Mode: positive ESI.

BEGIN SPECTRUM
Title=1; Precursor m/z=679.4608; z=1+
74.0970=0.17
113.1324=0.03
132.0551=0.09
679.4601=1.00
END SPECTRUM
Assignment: The ion is C33H68NaO12+. This ion alone may not settle the call. Retention time: 9.0 min.

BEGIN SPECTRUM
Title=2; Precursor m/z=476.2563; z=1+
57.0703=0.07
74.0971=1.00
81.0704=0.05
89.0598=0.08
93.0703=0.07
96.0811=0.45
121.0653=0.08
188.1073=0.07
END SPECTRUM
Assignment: Fragments with one fitting formula: 121.0653 C8H9O+, 96.0811 C6H10N+, 93.0703 C7H9+, 89.0598 C4H9O2+, 81.0704 C6H9+, 74.0971 C4H12N+, 57.0703 C4H9+. Tentative formulas, best first: C26H39NO5P+ 0.44. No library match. Retention time: 9.0 min.

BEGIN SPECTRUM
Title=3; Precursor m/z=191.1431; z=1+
57.0706=0.27 (C4H9+)
83.0863=0.09 (C6H11+)
107.0860=0.17 (C8H11+ (loss of C5H8O))
116.9667=0.35
119.0862=0.10 (C9H11+ (loss of C4H8O))
121.1015=0.15 (C9H13+ (loss of C4H6O))
131.0858=0.14 (C10H11+ (loss of C3H8O))
135.1169=0.23 (C10H15+ (loss of C3H4O))
139.9823=0.49
145.1016=0.13 (C11H13+ (loss of C2H6O))
149.1326=0.09 (C11H17+ (loss of C2H2O))
154.9693=0.12
161.1324=0.32 (C12H17+ (loss of CH2O))
163.1116=0.37 (C11H15O+ (loss of C2H4))
167.9771=0.65
168.9407=0.11
173.0955=0.19
191.1433=1.00 (C13H19O+ precursor)
END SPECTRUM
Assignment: The ion is C13H19O+. A better scan would help confirm this. Retention time: 9.0 min.

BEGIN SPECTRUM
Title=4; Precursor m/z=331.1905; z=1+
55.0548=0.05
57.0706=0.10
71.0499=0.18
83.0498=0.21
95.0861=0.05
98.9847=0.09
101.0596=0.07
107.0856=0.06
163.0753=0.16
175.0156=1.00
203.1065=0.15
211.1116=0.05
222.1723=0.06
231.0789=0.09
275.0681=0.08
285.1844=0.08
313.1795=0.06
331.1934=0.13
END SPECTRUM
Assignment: Best ion formula, uncertain: C20H27O4+. Retention time: 9.0 min.

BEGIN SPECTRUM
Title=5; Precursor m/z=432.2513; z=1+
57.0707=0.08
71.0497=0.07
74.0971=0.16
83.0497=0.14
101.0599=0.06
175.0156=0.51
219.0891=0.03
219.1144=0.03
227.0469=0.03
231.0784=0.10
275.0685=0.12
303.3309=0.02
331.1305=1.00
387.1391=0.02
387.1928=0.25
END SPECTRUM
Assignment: Fragments with one fitting formula: 101.0599 C5H9O2+, 83.0497 C5H7O+, 74.0971 C4H12N+, 71.0497 C4H7O+. Formula: undetermined. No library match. Retention time: 9.1 min.

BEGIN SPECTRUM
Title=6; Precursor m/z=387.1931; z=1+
55.0550=0.03
57.0706=0.16 (C4H9+)
71.0498=0.16 (C4H7O+)
83.0497=0.28 (C5H7O+)
101.0602=0.11 (C5H9O2+)
147.1170=0.02
175.0155=1.00
227.0468=0.07 (C12H7N2O3+)
231.0781=0.12 (C12H11N2O3+)
275.0678=0.19 (C13H11N2O5+)
331.1304=0.95 (C17H19N2O5+ (loss of C4H8))
387.1927=0.04 (C21H27N2O5+ precursor)
END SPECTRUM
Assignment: Best ion formula, uncertain: C21H27N2O5+. Retention time: 9.1 min.

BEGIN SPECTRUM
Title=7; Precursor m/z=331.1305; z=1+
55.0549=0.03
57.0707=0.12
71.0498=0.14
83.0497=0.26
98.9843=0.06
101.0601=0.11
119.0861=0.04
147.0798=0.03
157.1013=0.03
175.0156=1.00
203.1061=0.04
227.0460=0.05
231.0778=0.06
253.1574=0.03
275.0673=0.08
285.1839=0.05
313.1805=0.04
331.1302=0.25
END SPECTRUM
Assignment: Tentative formulas, best first: C15H24O6P+ 0.62; C20H20NaO3+ 0.12. If right, neutral C15H23O6P, [M+H]+. Assuming C15H24O6P+: fragment formulas: 175.0156 C6H8O4P+, 119.0861 C9H11+, 101.0601 C5H9O2+, 98.9843 H4O4P+, 83.0497 C5H7O+, 71.0498 C4H7O+, 57.0707 C4H9+. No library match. Retention time: 9.1 min.

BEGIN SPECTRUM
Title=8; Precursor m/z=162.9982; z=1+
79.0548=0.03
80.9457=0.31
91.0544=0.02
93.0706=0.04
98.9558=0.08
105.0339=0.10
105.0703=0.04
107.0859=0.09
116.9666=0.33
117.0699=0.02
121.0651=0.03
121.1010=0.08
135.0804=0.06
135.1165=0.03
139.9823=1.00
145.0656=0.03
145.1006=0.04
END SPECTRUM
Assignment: Likely inorganic or metal-containing ion. A better scan would help confirm this. Retention time: 9.1 min.

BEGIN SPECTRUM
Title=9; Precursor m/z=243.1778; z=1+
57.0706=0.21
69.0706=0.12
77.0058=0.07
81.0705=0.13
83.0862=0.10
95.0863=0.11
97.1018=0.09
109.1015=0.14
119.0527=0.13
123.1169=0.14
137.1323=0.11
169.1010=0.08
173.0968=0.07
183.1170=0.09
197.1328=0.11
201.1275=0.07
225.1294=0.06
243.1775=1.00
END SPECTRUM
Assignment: Tentative formulas, best first: C14H27OS+ 0.50. Assuming C14H27OS+: fragments: 137.1323 C10H17+, 123.1169 C9H15+, 119.0527 C5H11OS+, 109.1015 C8H13+, 97.1018 C7H13+, 95.0863 C7H11+, 83.0862 C6H11+, 81.0705 C6H9+, 77.0058 C2H5OS+, 69.0706 C5H9+, 57.0706 C4H9+. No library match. Retention time: 9.1 min.

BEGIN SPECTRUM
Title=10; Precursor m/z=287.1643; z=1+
95.0858=0.10 (C7H11+)
109.1011=0.09 (C8H13+)
119.0849=0.10
133.1010=0.12 (C10H13+)
143.0848=0.09
157.1017=0.13 (C12H13+)
159.0805=1.00 (C11H11O+)
159.1168=0.11 (C12H15+)
171.0803=0.12 (C12H11O+)
171.1166=0.16 (C13H15+)
185.0963=0.26 (C13H13O+)
185.1329=0.10 (C14H17+)
220.8999=0.12
223.1478=0.12
227.1793=0.11
241.1584=0.22
269.1537=0.09 (C18H21O2+ (loss of H2O))
287.1634=0.48 (C18H23O3+ precursor)
END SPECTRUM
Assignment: Likely formula C18H22O3 ([M+H]+, ion C18H23O3+). Retention time: 9.1 min.
Candidates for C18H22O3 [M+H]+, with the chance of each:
10% Cc1ccc2c(c1)C(=O)CC1C(C)(C(=O)O)CCCC21C
5% CC(=O)c1ccc2c(c1)C1(C)CCCC2(C)C1CC(=O)O
85% not listed

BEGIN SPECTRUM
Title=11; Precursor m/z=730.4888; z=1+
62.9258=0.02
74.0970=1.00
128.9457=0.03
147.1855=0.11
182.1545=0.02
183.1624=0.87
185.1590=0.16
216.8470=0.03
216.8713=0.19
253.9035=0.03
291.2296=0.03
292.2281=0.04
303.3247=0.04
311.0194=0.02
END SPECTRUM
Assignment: Fragments with one fitting formula: 74.0970 C4H12N+. Tentative formulas, best first: C42H68NO9+ 0.52. If right, neutral C42H67NO9, [M+H]+. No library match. Retention time: 9.1 min.

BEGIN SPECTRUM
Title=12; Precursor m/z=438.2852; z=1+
56.9318=0.05
57.0705=0.12 (C4H9+)
74.0971=1.00 (C4H12N+)
219.2472=0.15
END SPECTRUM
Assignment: Best ion formula, uncertain: C24H40NO6+. A better scan would help confirm this. Retention time: 9.1 min.

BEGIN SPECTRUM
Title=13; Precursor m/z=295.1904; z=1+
57.0706=0.73 (C4H9+)
73.0290=0.13 (C3H5O2+)
83.0862=0.17 (C6H11+)
85.0289=1.00 (C4H5O2+)
101.0237=0.67 (C4H5O3+)
119.0858=0.07 (C9H11+)
121.1018=0.12 (C9H13+)
133.1013=0.15 (C10H13+)
137.0599=0.11 (C8H9O2+)
139.1118=0.22 (C9H15O+)
161.0961=0.15 (C11H13O+)
165.0546=0.17 (C9H9O3+)
175.1118=0.45 (C12H15O+)
179.1070=0.10 (C11H15O2+)
193.1224=0.39 (C12H17O2+)
203.1065=0.10
221.1172=0.88 (C13H17O3+ (loss of C4H10O))
239.1275=0.16
END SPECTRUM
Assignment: Likely formula C17H26O4 ([M+H]+, ion C17H27O4+). Retention time: 9.1 min.

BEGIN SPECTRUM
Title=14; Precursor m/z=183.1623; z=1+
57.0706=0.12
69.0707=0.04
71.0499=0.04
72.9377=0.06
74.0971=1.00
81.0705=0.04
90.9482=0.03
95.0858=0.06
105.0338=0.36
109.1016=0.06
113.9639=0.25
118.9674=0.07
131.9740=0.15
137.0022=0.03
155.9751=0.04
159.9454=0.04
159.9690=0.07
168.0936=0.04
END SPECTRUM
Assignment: Fragments with one fitting formula: 109.1016 C8H13+, 74.0971 C4H12N+. Formula: undetermined. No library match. Retention time: 9.2 min.

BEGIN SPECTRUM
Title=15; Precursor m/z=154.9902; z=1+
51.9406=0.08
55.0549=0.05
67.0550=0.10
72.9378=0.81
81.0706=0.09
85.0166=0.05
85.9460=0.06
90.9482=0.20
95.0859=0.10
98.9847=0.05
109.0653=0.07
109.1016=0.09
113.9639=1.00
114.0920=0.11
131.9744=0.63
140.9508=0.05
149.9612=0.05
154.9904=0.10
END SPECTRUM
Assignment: Likely inorganic or metal-containing ion. Retention time: 9.2 min.

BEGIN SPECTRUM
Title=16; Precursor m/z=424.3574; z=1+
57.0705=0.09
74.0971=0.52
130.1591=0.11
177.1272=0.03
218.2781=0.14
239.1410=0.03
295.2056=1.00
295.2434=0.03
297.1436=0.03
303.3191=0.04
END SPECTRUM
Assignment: The ion is C29H46NO+. Retention time: 9.2 min.

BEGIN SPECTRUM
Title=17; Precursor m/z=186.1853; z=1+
55.9351=0.01
57.0706=0.11 (C4H9+)
69.0705=0.02 (C5H9+)
71.0497=0.01 (C4H7O+)
71.0862=0.03 (C5H11+)
74.0607=0.06 (C3H8NO+)
83.0861=0.01 (C6H11+)
85.1017=0.01 (C6H13+)
86.0604=0.01
88.0762=0.23 (C4H10NO+ (loss of C7H14))
95.0860=0.01
100.0761=0.01 (C5H10NO+ (loss of C6H14))
102.0917=0.12 (C5H12NO+ (loss of C6H12))
105.9351=0.01
116.1071=0.04 (C6H14NO+ (loss of C5H10))
130.1227=0.01 (C7H16NO+ (loss of C4H8))
181.9506=0.01
186.1852=1.00 (C11H24NO+ precursor)
END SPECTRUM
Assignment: [M+H]+ of C11H23NO; probably undecanamide, CCCCCCCCCCC(N)=O or a near isomer. Retention time: 9.2 min.
Candidates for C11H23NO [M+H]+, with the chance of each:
73% undecanamide, CCCCCCCCCCC(N)=O
27% not listed

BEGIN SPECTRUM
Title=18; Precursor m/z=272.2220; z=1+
57.0706=0.08 (C4H9+)
67.0549=0.08 (C5H7+)
69.0706=0.15 (C5H9+)
71.0862=0.08 (C5H11+)
81.0704=0.19 (C6H9+)
83.0861=0.15 (C6H11+)
95.0860=0.39 (C7H11+)
97.1016=0.14 (C7H13+)
107.0856=0.09 (C8H11+)
109.1014=0.12 (C8H13+)
121.1015=0.24 (C9H13+)
135.1168=0.12 (C10H15+)
138.1275=0.09 (C9H16N+)
177.1641=0.30 (C13H21+ (loss of C2H9NO3))
187.1485=0.10 (C14H19+ (loss of CH11NO3))
194.1908=0.32 (C13H24N+ (loss of C2H6O3))
195.1746=0.17 (C13H23O+ (loss of C2H7NO2))
240.1956=1.00
END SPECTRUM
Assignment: Likely formula C15H29NO3 ([M+H]+, ion C15H30NO3+). Retention time: 9.2 min.

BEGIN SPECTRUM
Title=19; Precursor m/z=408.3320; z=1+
54.0561=0.04
57.0706=0.11 (C4H9+)
74.0971=1.00 (C4H12N+)
101.0518=0.03
194.1159=0.05
300.1546=0.04
303.3201=0.05
END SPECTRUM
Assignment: Best ion formula, uncertain: C21H46NO6+. Retention time: 9.2 min.

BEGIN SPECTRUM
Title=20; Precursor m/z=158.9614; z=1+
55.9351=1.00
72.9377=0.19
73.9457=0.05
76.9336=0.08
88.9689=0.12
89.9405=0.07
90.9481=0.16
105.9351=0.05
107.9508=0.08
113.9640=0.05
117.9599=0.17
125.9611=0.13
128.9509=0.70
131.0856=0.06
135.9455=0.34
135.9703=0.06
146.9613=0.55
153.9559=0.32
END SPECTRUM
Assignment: Likely inorganic or metal-containing ion. Retention time: 9.2 min.

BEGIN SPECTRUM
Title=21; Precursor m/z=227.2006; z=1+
55.0550=0.15 (C4H7+)
69.0705=0.45 (C5H9+)
81.0703=0.17 (C6H9+)
83.0859=0.19 (C6H11+)
85.0653=0.10 (C5H9O+)
93.0702=0.13 (C7H9+)
95.0860=0.53 (C7H11+)
100.1125=1.00
107.0856=0.19 (C8H11+)
109.1016=0.48 (C8H13+)
121.1011=0.24 (C9H13+)
123.1166=0.16 (C9H15+)
135.1168=0.19
149.1323=0.22 (C11H17+ (loss of C3H10O2))
151.1481=0.35 (C11H19+ (loss of C3H8O2))
191.1783=0.10
209.0954=0.08
209.1651=0.16
END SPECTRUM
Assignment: Likely formula C14H26O2 ([M+H]+, ion C14H27O2+). Retention time: 9.2 min.

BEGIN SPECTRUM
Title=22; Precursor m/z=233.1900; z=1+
81.0704=0.18 (C6H9+)
93.0704=0.14 (C7H9+)
95.0858=0.19 (C7H11+)
107.0856=0.17 (C8H11+)
119.0861=0.19 (C9H11+)
121.1015=0.17 (C9H13+)
131.0853=0.21 (C10H11+)
133.1012=0.20 (C10H13+)
145.1006=0.35
147.1166=0.20 (C11H15+ (loss of C5H10O))
151.0754=1.00
159.1166=0.23 (C12H15+ (loss of C4H10O))
173.0958=0.15
173.1330=0.31 (C13H17+ (loss of C3H8O))
187.1477=0.20
215.1421=0.18
215.1795=0.77 (C16H23+ (loss of H2O))
233.1906=0.51 (C16H25O+ precursor)
END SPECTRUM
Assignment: The ion is C16H25O+. Retention time: 9.3 min.

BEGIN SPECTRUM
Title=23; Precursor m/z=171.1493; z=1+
55.0549=0.10 (C4H7+)
72.0450=0.80 (C3H6NO+ (loss of C6H13N))
83.0861=0.24 (C6H11+ (loss of C3H8N2O))
89.0714=1.00 (C3H9N2O+ (loss of C6H10))
89.9068=0.03
89.9404=0.08
100.1127=0.02
107.9507=0.06
125.9611=0.02
130.9662=0.09
143.0853=0.04
148.9434=0.02
148.9769=0.22
156.0935=0.12
171.1493=0.89 (C9H19N2O+ precursor)
END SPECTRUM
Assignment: Likely formula C9H18N2O ([M+H]+, ion C9H19N2O+). Retention time: 9.4 min.
Candidates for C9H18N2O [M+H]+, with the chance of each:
49% 3-Cyclohexyl-1,1-dimethylurea, CN(C)C(=O)NC1CCCCC1
51% not listed

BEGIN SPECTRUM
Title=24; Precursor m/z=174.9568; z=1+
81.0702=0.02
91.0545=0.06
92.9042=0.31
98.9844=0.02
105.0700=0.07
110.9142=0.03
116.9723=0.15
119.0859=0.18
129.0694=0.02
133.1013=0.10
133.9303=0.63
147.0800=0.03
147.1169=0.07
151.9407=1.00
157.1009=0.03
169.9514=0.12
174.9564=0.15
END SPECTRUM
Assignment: Likely inorganic or metal-containing ion. Retention time: 9.4 min.

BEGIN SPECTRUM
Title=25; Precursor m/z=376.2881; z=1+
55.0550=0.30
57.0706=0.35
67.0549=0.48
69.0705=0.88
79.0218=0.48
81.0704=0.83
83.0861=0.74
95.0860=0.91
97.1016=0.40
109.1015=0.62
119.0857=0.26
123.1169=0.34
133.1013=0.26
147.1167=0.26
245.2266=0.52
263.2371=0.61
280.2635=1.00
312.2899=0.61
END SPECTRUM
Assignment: Fragments with one fitting formula: 133.1013 C10H13+, 123.1169 C9H15+, 119.0857 C9H11+, 109.1015 C8H13+, 97.1016 C7H13+, 95.0860 C7H11+, 83.0861 C6H11+, 81.0704 C6H9+, 69.0705 C5H9+, 67.0549 C5H7+. Formula: undetermined. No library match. Retention time: 9.4 min.

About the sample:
Source given for the study: environmental samples
Acquired on: Q Exactive HF
Preparation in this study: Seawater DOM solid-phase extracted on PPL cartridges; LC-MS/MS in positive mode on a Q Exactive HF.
Sample: method: LC-MS/MS positive mode, Q Exactive HF; extract: PPL solid-phase extraction; setting: incubation experiment E2; material: seawater dissolved organic matter
Project: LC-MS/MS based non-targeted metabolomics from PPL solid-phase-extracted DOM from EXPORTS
